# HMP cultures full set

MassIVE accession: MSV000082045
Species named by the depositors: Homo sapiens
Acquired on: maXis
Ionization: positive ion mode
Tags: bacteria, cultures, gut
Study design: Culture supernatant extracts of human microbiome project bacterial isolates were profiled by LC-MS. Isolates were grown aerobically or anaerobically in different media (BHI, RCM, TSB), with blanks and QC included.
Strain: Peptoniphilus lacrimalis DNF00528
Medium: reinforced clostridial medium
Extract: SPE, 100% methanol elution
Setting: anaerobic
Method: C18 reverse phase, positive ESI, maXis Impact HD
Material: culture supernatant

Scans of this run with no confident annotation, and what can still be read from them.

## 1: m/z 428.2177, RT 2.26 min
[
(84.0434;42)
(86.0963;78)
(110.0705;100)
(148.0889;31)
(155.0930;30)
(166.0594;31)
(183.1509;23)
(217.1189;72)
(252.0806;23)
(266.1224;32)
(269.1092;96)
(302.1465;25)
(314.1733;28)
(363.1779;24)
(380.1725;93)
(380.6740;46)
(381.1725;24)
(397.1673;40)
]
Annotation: Low-mass fragments fit 86.0963 C5H12N+.

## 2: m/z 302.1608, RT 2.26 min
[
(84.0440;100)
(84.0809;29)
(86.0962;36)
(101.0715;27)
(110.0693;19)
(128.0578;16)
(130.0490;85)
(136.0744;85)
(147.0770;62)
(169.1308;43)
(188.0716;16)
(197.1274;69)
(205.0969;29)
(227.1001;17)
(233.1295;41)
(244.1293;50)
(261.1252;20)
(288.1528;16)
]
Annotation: Tentative formulas, best first: C15H20N5O2+ 0.28. Low-mass fragments fit 101.0715 C4H9N2O+, 86.0962 C5H12N+, 84.0809 C5H10N+, 84.0440 C4H6NO+.

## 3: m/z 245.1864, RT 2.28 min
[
(84.0472;7)
(86.0957;100) (C5H12N+)
(87.0999;11)
(120.0819;10)
(132.1013;9) (C6H14NO2+)
(153.0632;4)
(175.1173;5)
(198.1332;6)
(217.1275;4)
(245.1842;25) (C12H25N2O3+ (precursor))
]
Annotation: C12H25N2O3+; most likely C12H24N2O3 as [M+H]+. No structure assigned. Class: Carboxylic acids and derivatives. A better scan would help confirm this. (p = 0.81)

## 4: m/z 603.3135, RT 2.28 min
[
(86.0596;15) (C4H8NO+)
(86.0960;6) (C5H12N+)
(101.0705;6) (C4H9N2O+)
(129.1010;8) (C6H13N2O+)
(130.0498;7) (C5H8NO3+)
(136.0779;7)
(147.0764;17) (C5H11N2O3+)
(155.0805;11) (C7H11N2O2+)
(171.0772;12) (C7H11N2O3+)
(197.1252;7) (C5H17N4O4+)
(244.1289;72) (C10H18N3O4+)
(245.1347;13)
(261.1275;5) (C19H17O+)
(360.1951;7) (C24H26NO2+)
(407.1895;18)
(408.1964;6)
(600.2991;6)
(603.3140;100) (C29H43N6O8+ (precursor))
]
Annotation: Ion formula probably C29H43N6O8+. A better scan would help confirm this. (p = 0.81).
Possible structures for C29H42N6O8 [M+H]+ (probability): CC(C)C(N)C(=O)N1CCCC1C(=O)NC(Cc1ccc(O)cc1)C(=O)N1CCCC1C(=O)NC(CCC(N)=O)C(=O)O, p=25% | CC(C)C(NC(=O)C1CCCN1)C(=O)NC(Cc1ccc(O)cc1)C(=O)NC(CCC(N)=O)C(=O)N1CCCC1C(=O)O (in silico), p=7% | something else, p=68%

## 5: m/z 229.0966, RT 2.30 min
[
(115.0561;9)
(118.0679;4)
(142.0677;8)
(168.0666;4)
(181.0898;4)
(183.0921;100) (C12H11N2+ (loss of CH2O2))
(184.0938;16)
(193.0800;4)
(229.0954;45) (C13H13N2O2+ (precursor))
]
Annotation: [M+H]+ of C13H12N2O2; best candidate, uncertain: CC1=NC(C(=O)O)Cc2c1[nH]c1ccccc21. A better scan would help confirm this. (p = 0.67).
Possible structures for C13H12N2O2 [M+H]+ (probability): CC1=NC(C(=O)O)Cc2c1[nH]c1ccccc21, p=67% | something else, p=33%

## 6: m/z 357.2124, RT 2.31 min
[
(84.0438;42) (C4H6NO+)
(84.0781;52)
(86.0969;100) (C5H12N+)
(87.0990;28)
(102.0533;24)
(110.0693;42)
(112.0884;33)
(120.0798;37) (C8H10N+)
(124.0878;23)
(129.1004;70)
(136.0738;27)
(148.0607;63) (C5H10NO4+)
(181.1313;23)
(226.1160;30)
(228.1720;49)
(253.1273;24) (C11H17N4O3+)
(261.1379;39)
(339.2055;28)
]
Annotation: C16H29N4O5+; most likely C16H28N4O5 as [M+H]+. No structure assigned. A better scan would help confirm this. (p = 0.81)

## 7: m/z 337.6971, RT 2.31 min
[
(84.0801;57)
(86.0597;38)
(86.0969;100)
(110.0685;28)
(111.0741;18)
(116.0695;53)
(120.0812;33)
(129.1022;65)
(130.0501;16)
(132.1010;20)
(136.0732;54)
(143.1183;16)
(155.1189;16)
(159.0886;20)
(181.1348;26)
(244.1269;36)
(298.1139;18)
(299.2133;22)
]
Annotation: Low-mass fragments fit 130.0501 C5H8NO3+, 120.0812 C8H10N+, 116.0695 C5H10NO2+, 86.0969 C5H12N+, 86.0597 C4H8NO+, 84.0801 C5H10N+.

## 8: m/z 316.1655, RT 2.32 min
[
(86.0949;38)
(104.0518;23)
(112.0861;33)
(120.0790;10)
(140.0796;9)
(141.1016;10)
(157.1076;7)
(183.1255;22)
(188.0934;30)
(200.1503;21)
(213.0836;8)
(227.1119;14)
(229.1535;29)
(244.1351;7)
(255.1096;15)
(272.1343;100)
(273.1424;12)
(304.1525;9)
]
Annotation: Ion formula probably C17H22N3O3+. Another ion of the same compound would help confirm this.

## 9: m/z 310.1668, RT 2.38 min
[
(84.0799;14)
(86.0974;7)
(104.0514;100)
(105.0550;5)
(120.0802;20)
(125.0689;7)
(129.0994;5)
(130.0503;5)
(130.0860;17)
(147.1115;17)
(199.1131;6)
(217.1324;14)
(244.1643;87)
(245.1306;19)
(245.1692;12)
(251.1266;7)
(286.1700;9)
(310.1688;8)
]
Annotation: Low-mass fragments fit 120.0802 C8H10N+, 86.0974 C5H12N+, 84.0799 C5H10N+.

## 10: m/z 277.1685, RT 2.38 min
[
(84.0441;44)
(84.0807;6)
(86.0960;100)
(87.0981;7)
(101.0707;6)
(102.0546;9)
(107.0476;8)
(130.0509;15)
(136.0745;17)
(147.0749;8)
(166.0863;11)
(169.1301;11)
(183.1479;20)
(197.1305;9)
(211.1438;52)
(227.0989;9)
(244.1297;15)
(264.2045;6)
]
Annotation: Low-mass fragments fit 102.0546 C4H8NO2+, 101.0707 C4H9N2O+, 86.0960 C5H12N+, 84.0807 C5H10N+, 84.0441 C4H6NO+.

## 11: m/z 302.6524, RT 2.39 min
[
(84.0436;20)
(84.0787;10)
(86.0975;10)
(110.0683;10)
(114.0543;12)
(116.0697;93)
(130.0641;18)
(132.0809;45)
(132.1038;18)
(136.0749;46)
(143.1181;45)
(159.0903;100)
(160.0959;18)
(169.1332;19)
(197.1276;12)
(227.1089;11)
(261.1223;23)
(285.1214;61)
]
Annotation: Low-mass fragments fit 84.0436 C4H6NO+.

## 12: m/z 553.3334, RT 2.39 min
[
(84.0783;4)
(86.0953;9) (C5H12N+)
(120.0800;9) (C8H10N+)
(130.0492;11) (C5H8NO3+)
(136.0742;9)
(147.0764;19) (C5H11N2O3+)
(169.1323;6) (C9H17N2O+)
(183.1487;15) (C10H19N2O+)
(211.1437;15) (C11H19N2O2+)
(244.1289;100) (C10H18N3O4+)
(245.1137;27)
(310.2126;7) (C16H28N3O3+)
(343.1958;7) (C15H27N4O5+)
(553.3324;77) (C26H45N6O7+ (precursor))
]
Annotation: [M+H]+ of C26H44N6O7; a weak lead is CC(C)CC(N)C(=O)N1CCCC1C(=O)NC(C(=O)N1CCCC1C(=O)NC(CCC(N)=O)C(=O)O)C(C)C or something close to it. (p = 0.57).
Possible structures for C26H44N6O7 [M+H]+ (probability): CC(C)CC(N)C(=O)N1CCCC1C(=O)NC(C(=O)N1CCCC1C(=O)NC(CCC(N)=O)C(=O)O)C(C)C, p=57% | CCC(C)C(N)C(=O)N1CCCC1C(=O)NC(C(=O)N1CCCC1C(=O)NC(CCC(N)=O)C(=O)O)C(C)C (in silico), p=5% | something else, p=38%

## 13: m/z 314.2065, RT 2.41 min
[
(84.0413;8)
(84.0821;17)
(86.0956;34) (C5H12N+)
(112.1107;30) (C7H14N+)
(129.1035;20)
(132.1036;8)
(147.1152;8) (C11H15+)
(157.1317;15)
(169.1324;22) (C9H17N2O+)
(186.1209;8)
(197.1288;16) (C10H17N2O2+)
(201.1225;100) (C9H17N2O3+)
(202.1247;8)
(206.0897;9)
(213.0949;14)
(296.2016;9)
(302.1635;9)
(314.2053;17) (C15H28N3O4+ (precursor))
]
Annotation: Ion formula probably C15H28N3O4+. Class: Carboxylic acids and derivatives. (p = 0.60).
Possible structures for C15H27N3O4 [M+H]+ (probability): CC(C)CC(N)C(=O)N1CCC(C(=O)NC(C)C(=O)O)CC1, p=8% | CC(C)CC1NC(=O)C(C)OC(=O)C(CCCCN)NC1=O (in silico), p=4% | something else, p=88%

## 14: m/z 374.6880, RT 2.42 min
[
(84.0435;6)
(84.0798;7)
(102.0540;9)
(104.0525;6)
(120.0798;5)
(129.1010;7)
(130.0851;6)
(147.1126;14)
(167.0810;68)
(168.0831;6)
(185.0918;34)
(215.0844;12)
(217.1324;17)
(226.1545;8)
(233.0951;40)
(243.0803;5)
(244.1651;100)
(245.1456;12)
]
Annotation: Low-mass fragments fit 102.0540 C4H8NO2+, 84.0798 C5H10N+.

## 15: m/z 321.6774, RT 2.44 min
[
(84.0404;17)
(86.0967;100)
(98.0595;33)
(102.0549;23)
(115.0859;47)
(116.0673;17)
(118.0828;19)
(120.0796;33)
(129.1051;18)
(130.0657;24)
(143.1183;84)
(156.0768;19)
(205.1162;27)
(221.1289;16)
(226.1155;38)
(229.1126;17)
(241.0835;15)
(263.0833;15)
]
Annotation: Low-mass fragments fit 115.0859 C5H11N2O+, 102.0549 C4H8NO2+, 86.0967 C5H12N+.
